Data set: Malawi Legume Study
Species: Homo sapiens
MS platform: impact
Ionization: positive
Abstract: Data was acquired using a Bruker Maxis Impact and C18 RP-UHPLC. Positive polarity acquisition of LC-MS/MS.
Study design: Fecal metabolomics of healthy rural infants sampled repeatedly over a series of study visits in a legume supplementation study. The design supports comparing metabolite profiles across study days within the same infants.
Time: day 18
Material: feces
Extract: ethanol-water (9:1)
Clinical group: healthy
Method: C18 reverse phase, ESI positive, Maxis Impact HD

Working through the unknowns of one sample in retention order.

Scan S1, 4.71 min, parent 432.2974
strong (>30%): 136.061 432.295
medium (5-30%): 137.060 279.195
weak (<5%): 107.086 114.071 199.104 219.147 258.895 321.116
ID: Ion C23H38N5O3+, likely [M+H]+ of C23H37N5O3; structure open. This scan alone may not settle the call. Estimated probability 0.71.
Assigned peaks: 107.086 = C8H11+ | 136.061 = C5H6N5+ | 137.060 = C8H9O2+ | 279.195 = C17H27O3+ | 432.295 = precursor
Candidates for C23H37N5O3 [M+H]+, with the chance of each: 0.10 O=C(O)CCCCCCCCCCCCCCCCC(=O)Nc1ncnc2nc[nH]c12 (in silico) | 0.04 10-(6-aminopurin-9-yl)-8-oxooctadecanoic acid, CCCCCCCCC(CC(=O)CCCCCCC(=O)O)n1cnc2c(N)ncnc21 | 0.86 something else

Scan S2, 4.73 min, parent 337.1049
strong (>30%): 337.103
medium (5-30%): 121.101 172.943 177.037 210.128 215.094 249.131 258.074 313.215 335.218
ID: Composition C18H18NaO5+; not identified further. This ion alone may not settle the call.

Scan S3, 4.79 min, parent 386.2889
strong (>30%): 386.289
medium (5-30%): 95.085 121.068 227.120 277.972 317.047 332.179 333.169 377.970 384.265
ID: Tentative composition C21H40NO5+. This scan alone may not settle the call.

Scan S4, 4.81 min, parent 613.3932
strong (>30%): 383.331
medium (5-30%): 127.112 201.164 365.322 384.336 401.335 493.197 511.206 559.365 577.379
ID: Ion C33H57O10+, likely [M+H]+ of C33H56O10; structure open. This scan alone may not settle the call. Estimated probability 0.73.
Assigned peaks: 127.112 = C8H15O+ | 201.164 = C15H21+ | 383.331 = C27H43O+
Candidates for C33H56O10 [M+H]+, with the chance of each: 0.18 cholestane-3,7,12,25-tetrol-3-glucuronide, CC(CCCC(C)(C)O)C1CCC2C3C(O)CC4CC(OC5OC(C(=O)O)C(O)C(O)C5O)CCC4(C)C3CC(O)C12C | 0.03 CC(CO)CCCC(C)C1CCC2C3C(O)CC4CC(OC5OC(C(=O)O)C(O)C(O)C5O)CCC4(C)C3CC(O)C12C (in silico) | 0.79 something else

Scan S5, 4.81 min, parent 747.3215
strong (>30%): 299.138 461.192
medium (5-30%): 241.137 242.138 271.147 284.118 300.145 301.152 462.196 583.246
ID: Tentative composition C39H47N4O11+. This scan alone may not settle the call. Estimated probability 0.69.
Assigned peaks: 242.138 = C12H20NO4+ | 271.147 = C21H19+ | 284.118 = C19H14N3+ | 299.138 = C17H19N2O3+ | 300.145 = C14H22NO6+ | 461.192 = C23H29N2O8+
Candidates for C39H46N4O11 [M+H]+, with the chance of each: 0.25 C=CC1=C(C)C(=Cc2[nH]c(Cc3[nH]c(C=C4NC(=O)C(C)=C4C=C)c(C)c3CCC(=O)OCC3OC(O)C(O)C(O)C3O)c(CCC(=O)O)c2C)NC1=O | 0.13 C=CC1=C(C)C(=Cc2[nH]c(Cc3[nH]c(C=C4NC(=O)C(C)=C4C=C)c(C)c3CCC(=O)O)c(CCC(=O)OC3OC(CO)C(O)C(O)C3O)c2C)NC1=O | 0.62 something else

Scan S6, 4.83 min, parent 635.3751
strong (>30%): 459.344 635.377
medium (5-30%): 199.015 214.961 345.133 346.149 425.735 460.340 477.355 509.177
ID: Tentative composition C33H56NaO10+. This scan alone may not settle the call.

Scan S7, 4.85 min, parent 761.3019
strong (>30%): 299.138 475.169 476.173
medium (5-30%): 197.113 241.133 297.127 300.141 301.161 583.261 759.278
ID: Tentative composition C39H45N4O12+. Estimated probability 0.56.
Assigned peaks: 197.113 = C6H17N2O5+ | 241.133 = C15H17N2O+ | 297.127 = C22H17O+ | 299.138 = C17H19N2O3+ | 301.161 = C10H25N2O8+ | 475.169 = C23H27N2O9+
Candidates for C39H44N4O12 [M+H]+, with the chance of each: 0.08 Bilirubin glucuronide, C=CC1=C(C)C(=Cc2[nH]c(Cc3[nH]c(C=C4NC(=O)C(C)=C4C=C)c(C)c3CCC(=O)O)c(CCC(=O)OC3OC(C(=O)O)C(O)C(O)C3O)c2C)NC1=O | 0.03 mono(glucosyluronic acid)bilirubin, C=CC1=C(C)C(=Cc2[nH]c(Cc3[nH]c(C=C4NC(=O)C(C)=C4C=C)c(C)c3CCC(=O)OC3OC(C(=O)O)C(O)C(O)C3O)c(CCC(=O)O)c2C)NC1=O | 0.89 something else

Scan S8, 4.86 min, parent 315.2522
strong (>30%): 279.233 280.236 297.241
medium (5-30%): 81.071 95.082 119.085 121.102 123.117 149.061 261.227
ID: Composition C18H35O4+; not identified further. This scan alone may not settle the call.

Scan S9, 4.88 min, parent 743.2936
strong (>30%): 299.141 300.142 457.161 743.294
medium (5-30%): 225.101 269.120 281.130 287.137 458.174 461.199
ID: Tentative composition C39H43N4O11+. Likely class: Tetrapyrroles and derivatives. Estimated probability 0.76.
Assigned peaks: 225.101 = C14H13N2O+ | 269.120 = C20H15N+• | 299.141 = C20H17N3+• | 457.161 = C23H25N2O8+ | 458.174 = C31H24NO3+ | 743.294 = precursor

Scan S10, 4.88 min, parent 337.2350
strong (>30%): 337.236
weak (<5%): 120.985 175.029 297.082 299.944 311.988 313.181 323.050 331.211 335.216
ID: Composition C18H34NaO4+; not identified further. This ion alone may not settle the call.

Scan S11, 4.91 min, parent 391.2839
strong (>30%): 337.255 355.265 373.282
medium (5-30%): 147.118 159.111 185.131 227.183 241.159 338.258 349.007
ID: Composition C24H39O4+; not identified further.

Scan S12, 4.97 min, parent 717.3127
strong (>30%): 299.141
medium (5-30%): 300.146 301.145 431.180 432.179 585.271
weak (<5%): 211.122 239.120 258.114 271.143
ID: Tentative composition C38H45N4O10+. This scan alone may not settle the call. Estimated probability 0.72.
Assigned peaks: 211.122 = C14H15N2+ | 271.143 = C16H19N2O2+ | 299.141 = C20H17N3+• | 431.180 = C22H27N2O7+ | 432.179 = C26H26NO5+ | 585.271 = C33H37N4O6+
Candidates for C38H44N4O10 [M+H]+, with the chance of each: 0.25 C=CC1=C(C)C(=Cc2[nH]c(Cc3[nH]c(C=C4NC(=O)C(C)=C4C=C)c(C)c3CCC(=O)O)c(CCC(=O)OC3OCC(O)C(O)C3O)c2C)NC1=O | 0.75 something else

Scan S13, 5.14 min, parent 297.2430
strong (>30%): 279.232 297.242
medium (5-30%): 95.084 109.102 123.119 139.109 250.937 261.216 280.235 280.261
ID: Composition C18H33O3+; not identified further.

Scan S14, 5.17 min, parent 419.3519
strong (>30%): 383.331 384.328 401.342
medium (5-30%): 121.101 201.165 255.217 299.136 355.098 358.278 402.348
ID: Composition C27H47O3+; not identified further.

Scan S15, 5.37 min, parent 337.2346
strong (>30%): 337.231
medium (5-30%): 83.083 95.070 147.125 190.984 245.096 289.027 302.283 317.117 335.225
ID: Tentative composition C18H34NaO4+. This ion alone may not settle the call.
